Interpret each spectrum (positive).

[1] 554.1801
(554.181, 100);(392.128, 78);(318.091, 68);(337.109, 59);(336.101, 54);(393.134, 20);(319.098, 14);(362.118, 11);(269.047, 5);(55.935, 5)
Neutral losses: C6H10O5 to 392.128. Ranked ion formulas (unconfirmed): C24H32N3O10S+, score 0.08. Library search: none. RT 394 s.

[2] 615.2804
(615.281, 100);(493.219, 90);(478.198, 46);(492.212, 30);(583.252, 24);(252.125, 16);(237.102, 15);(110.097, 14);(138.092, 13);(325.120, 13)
Ion C34H39N4O7+, likely [M+H]+ of C34H38N4O7; structure open. Likely class: Tetrapyrroles and derivatives. Estimated probability 0.98. RT 397 s.
Peaks: m/z 110.097 C7H12N+; m/z 138.092 C8H12NO+; m/z 237.102 C15H13N2O+; m/z 325.120 C18H17N2O4+; m/z 478.198 C26H28N3O6+; m/z 492.212 C27H30N3O6+; m/z 615.281 C34H39N4O7+ (precursor)

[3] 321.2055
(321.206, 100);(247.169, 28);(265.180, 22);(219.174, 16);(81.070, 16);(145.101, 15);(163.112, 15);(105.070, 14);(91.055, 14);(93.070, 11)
The ion is C19H29O4+. Estimated probability 0.99. RT 401 s.
Peaks: m/z 81.070 C6H9+; m/z 91.055 C7H7+; m/z 93.070 C7H9+; m/z 105.070 C8H9+; m/z 145.101 C11H13+; m/z 163.112 C11H15O+; m/z 219.174 C15H23O+; m/z 265.180 C16H25O3+ (C3H4O lost); m/z 321.206 C19H29O4+ (precursor)

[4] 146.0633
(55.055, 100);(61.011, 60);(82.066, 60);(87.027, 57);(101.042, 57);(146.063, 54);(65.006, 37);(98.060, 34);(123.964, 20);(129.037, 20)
Tentatively 5-methylsulfinylpentyl nitrile, C[S+]([O-])CCCCC#N (C6H11NOS, [M+H]+). Estimated probability 0.54. RT 402 s.
Structure candidates for C6H11NOS [M+H]+, most likely first: 5-methylsulfinylpentyl nitrile, C[S+]([O-])CCCCC#N 54%; something else 46%
Peaks: m/z 55.055 C4H7+ (C2H5NOS lost); m/z 61.011 C2H5S+ (C4H7NO lost); m/z 65.006 CH5OS+ (C5H7N lost); m/z 82.066 C5H8N+ (CH4OS lost); m/z 87.027 C4H7S+ (C2H5NO lost); m/z 98.060 C5H8NO+ (CH4S lost); m/z 101.042 C5H9S+ (CH3NO lost); m/z 129.037 C6H9OS+ (NH3 lost); m/z 146.063 C6H12NOS+ (precursor)

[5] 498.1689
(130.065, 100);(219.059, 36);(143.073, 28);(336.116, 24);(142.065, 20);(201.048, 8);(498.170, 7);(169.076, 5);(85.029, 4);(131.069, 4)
Ion C25H28N3O6S+, likely [M+H]+ of C25H27N3O6S; structure open. Estimated probability 0.77. RT 407 s.
Peaks: m/z 85.029 C4H5O2+; m/z 130.065 C9H8N+; m/z 142.065 C10H8N+; m/z 143.073 C10H9N+•; m/z 169.076 C11H9N2+; m/z 201.048 C11H9N2S+; m/z 219.059 C11H11N2OS+; m/z 336.116 C19H18N3OS+; m/z 498.170 C25H28N3O6S+ (precursor)

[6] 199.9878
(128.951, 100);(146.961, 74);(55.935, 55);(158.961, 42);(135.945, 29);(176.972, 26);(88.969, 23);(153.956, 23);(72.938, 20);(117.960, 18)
Reads as inorganic or metal-containing ion. Estimated probability 0.80. RT 409 s.

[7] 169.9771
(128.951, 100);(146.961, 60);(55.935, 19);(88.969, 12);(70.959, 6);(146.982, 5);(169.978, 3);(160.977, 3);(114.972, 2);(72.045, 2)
Reads as inorganic or metal-containing ion. Estimated probability 0.80. RT 411 s.

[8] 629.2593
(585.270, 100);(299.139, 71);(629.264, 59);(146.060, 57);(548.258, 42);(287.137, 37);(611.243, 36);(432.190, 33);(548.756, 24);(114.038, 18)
Ion C34H37N4O8+, likely [2M+H]+ of C17H18N2O4; structure open. This ion alone may not settle the call. Estimated probability 0.75. RT 413 s.
Peaks: m/z 146.060 C9H8NO+; m/z 287.137 C13H21NO6+•; m/z 299.139 C17H19N2O3+; m/z 432.190 C22H28N2O7+•; m/z 585.270 C33H37N4O6+ (CO2 lost); m/z 629.264 C34H37N4O8+ (precursor)

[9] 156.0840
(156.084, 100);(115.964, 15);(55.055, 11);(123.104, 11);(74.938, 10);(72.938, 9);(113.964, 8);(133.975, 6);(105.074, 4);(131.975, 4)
The ion is C8H14NS+. Possibly formed in the source. RT 419 s.

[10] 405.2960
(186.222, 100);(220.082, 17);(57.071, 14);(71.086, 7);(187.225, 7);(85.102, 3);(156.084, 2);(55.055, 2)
Low-mass fragments fit 71.086 C5H11+. Ranked ion formulas (unconfirmed): C20H41N2O6+, score 0.22. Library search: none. RT 421 s.

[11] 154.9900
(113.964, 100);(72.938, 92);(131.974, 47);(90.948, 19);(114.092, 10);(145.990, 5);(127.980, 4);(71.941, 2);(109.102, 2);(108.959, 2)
Reads as inorganic or metal-containing ion. Estimated probability 0.80. RT 425 s.

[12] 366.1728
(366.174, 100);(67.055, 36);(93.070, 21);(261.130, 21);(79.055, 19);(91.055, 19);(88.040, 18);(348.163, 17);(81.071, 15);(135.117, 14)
Ion formula probably C19H28NO4S+. Estimated probability 0.70. RT 425 s.
Peaks: m/z 67.055 C5H7+; m/z 79.055 C6H7+; m/z 81.071 C6H9+; m/z 88.040 C3H6NO2+; m/z 91.055 C7H7+; m/z 93.070 C7H9+; m/z 135.117 C10H15+; m/z 261.130 C16H21OS+; m/z 348.163 C19H26NO3S+ (H2O lost); m/z 366.174 C19H28NO4S+ (precursor)

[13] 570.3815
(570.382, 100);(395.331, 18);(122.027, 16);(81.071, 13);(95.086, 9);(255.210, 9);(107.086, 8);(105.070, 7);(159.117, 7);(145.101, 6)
Ion C31H56NO6S+, likely [M+H]+ of C31H55NO6S; structure open. Estimated probability 0.82. RT 427 s.
Peaks: m/z 81.071 C6H9+; m/z 95.086 C7H11+; m/z 105.070 C8H9+; m/z 107.086 C8H11+; m/z 122.027 C3H8NO2S+; m/z 145.101 C11H13+; m/z 159.117 C12H15+; m/z 255.210 C19H27+; m/z 395.331 C28H43O+; m/z 570.382 C31H56NO6S+ (precursor)

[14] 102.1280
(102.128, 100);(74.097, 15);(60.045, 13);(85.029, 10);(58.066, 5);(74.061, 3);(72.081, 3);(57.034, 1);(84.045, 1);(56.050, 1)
Tentatively Triethylamine, CCN(CC)CC (C6H15N, [M+H]+). RT 427 s.

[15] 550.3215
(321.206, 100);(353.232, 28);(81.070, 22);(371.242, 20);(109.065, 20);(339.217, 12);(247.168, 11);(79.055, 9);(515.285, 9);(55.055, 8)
Ion C26H48NO11+, likely [M+NH4]+ of C26H44O11; structure open. RT 429 s.

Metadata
Run type: pooled QC
Data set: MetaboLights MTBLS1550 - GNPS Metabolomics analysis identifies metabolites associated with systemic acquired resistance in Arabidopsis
Keywords: GNPS Metabolomics MetaboLights
